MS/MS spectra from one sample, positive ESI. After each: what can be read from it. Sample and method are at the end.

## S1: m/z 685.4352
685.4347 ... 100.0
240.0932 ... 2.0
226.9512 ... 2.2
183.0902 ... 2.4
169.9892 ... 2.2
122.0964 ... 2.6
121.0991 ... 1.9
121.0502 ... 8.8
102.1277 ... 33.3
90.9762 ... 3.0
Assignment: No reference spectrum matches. No formula scored well. Small ions: 122.0964 C8H12N+, 102.1277 C6H16N+. RT 19.3 min.

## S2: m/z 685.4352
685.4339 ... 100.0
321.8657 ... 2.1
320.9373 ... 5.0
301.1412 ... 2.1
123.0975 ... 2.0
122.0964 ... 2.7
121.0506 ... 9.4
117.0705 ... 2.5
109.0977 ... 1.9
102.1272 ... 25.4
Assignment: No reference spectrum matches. No formula scored well. Small ions: 122.0964 C8H12N+, 121.0506 C5H5N4+, 102.1272 C6H16N+. RT 19.3 min.

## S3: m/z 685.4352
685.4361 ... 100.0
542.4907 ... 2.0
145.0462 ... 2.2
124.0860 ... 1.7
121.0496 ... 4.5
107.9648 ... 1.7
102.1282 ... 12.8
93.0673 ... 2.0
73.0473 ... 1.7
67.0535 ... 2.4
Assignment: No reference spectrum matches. No formula scored well. Small ions: 124.0860 C6H10N3+, 102.1282 C6H16N+, 67.0535 C5H7+. RT 19.4 min.

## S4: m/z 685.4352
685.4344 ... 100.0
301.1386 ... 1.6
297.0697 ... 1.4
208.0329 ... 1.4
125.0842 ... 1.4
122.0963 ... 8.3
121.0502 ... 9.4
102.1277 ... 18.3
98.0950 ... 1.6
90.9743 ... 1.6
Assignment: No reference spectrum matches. No formula scored well. Small ions: 122.0963 C8H12N+, 102.1277 C6H16N+. RT 19.4 min.

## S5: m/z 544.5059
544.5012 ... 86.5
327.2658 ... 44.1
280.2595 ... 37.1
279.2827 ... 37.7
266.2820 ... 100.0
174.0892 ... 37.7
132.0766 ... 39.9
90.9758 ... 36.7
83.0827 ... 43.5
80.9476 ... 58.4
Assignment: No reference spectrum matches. No formula scored well. RT 19.4 min.

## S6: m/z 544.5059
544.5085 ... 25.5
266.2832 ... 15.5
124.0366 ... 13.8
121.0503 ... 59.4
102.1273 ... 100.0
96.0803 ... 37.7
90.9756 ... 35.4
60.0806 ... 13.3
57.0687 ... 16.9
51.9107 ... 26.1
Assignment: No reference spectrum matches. No formula scored well. Small ions: 102.1273 C6H16N+, 96.0803 C6H10N+, 60.0806 C3H10N+. RT 19.5 min.

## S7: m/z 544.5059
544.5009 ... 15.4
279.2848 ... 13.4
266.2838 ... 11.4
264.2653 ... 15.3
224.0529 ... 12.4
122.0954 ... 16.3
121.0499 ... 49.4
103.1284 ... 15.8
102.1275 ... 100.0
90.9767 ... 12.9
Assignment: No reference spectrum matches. No formula scored well. Small ions: 102.1275 C6H16N+. RT 19.5 min.

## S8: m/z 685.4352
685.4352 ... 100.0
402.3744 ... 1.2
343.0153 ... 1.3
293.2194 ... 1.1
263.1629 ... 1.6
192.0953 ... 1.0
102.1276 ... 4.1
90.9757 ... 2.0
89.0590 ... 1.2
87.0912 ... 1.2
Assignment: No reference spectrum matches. No formula scored well. Small ions: 102.1276 C6H16N+, 89.0590 C4H9O2+, 87.0912 C4H11N2+. RT 19.5 min.

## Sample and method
Listed for the study as a whole: bacterial community associated with wheatgrass, Agropyron cristatum
MS platform: Agilent iFunnel 6550 Q-ToF LC/MS System
Study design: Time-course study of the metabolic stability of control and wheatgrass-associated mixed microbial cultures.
This injection: material: mixed microbial culture
Title: Metabolic output from Wheatgrass Mixed Microbial Culture
